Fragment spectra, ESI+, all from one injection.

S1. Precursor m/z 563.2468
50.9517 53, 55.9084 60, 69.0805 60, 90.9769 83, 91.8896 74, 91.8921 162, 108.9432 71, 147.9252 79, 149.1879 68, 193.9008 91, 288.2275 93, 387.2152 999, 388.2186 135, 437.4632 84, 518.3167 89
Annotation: Ion formula probably C27H40NaO11+. RT 244 s.
Peaks: 387.2152 C21H32NaO5+ (C6H8O6 lost)

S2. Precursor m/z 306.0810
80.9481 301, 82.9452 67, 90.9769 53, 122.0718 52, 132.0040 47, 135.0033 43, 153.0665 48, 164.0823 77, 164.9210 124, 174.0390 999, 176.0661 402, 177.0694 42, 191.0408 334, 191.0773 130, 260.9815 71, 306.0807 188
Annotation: [M+Na]+ of C10H13N5O5; a weak lead is Guanosine, Nc1nc2c(ncn2C2OC(CO)C(O)C2O)c(=O)[nH]1 or something close to it. Likely class: Purine nucleosides. RT 23 s.
Ranked candidates for C10H13N5O5 [M+Na]+: Guanosine, Nc1nc2c(ncn2C2OC(CO)C(O)C2O)c(=O)[nH]1: 0.37; Crotonoside, Nc1nc(O)nc2c1ncn2C1OC(CO)C(O)C1O: 0.04; 9-pentofuranosyl-9H-purin-6-amine 1-oxide, N=c1c2ncn(C3OC(CO)C(O)C3O)c2ncn1O: 0.03; none of these: 0.56
Peaks: 306.0807 C10H13N5NaO5+ precursor; 191.0773 C5H11N4O4+ (C5H2NNaO lost); 191.0408 C4H7N4O5+ (C6H6NNa lost); 176.0661 C5H10N3O4+ (C5H3N2NaO lost); 174.0390 C5H5N5NaO+ (C5H8O4 lost); 164.0823 C8H10N3O+ (C2H3N2NaO4 lost); 153.0665 C7H9N2O2+ (C3H4N3NaO3 lost); 135.0033 C2H3N2O5+ (C8H10N3Na lost); 122.0718 C6H8N3+ (C4H5N2NaO5 lost)

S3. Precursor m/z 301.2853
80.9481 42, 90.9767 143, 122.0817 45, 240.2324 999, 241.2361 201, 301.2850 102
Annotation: Tentative formulas, best first: C17H37N2O2+ (score 0.22, explains 34%). RT 258 s.

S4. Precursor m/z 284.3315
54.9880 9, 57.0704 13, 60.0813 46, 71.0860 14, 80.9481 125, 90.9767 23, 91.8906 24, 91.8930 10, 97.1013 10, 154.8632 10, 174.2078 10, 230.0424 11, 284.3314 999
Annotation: Ion formula probably C19H42N+. RT 334 s.

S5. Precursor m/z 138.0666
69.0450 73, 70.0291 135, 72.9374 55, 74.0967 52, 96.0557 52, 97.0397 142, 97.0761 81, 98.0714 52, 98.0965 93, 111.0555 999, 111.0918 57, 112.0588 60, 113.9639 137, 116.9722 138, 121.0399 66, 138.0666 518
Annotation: Ion formula probably C6H8N3O+. This spectrum alone may not be enough to confirm it. RT 410 s.
Peaks: 138.0666 C6H8N3O+ precursor; 121.0399 C6H5N2O+ (NH3 lost); 111.0555 C5H7N2O+ (HCN lost); 97.0397 C4H5N2O+ (C2H3N lost); 96.0557 C4H6N3+ (C2H2O lost); 70.0291 C3H4NO+ (C3H4N2 lost); 69.0450 C3H5N2+ (C3H3NO lost)

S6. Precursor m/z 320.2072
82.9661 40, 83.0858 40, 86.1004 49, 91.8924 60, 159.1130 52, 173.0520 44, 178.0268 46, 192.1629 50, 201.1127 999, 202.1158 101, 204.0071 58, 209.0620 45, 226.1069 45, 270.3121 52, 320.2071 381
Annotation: Low-mass fragments fit 159.1130 C7H15N2O2+. Tentative formulas, best first: C15H30NO6+ (score 0.08, explains 26%). RT 133 s.

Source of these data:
Species: Homo sapiens
Instrument: Q Exactive
Study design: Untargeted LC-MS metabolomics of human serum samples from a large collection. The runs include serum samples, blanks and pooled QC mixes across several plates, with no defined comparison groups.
Material: serum
Data set: U19 T1000 Serum Untargeted Metabolomics
Tags: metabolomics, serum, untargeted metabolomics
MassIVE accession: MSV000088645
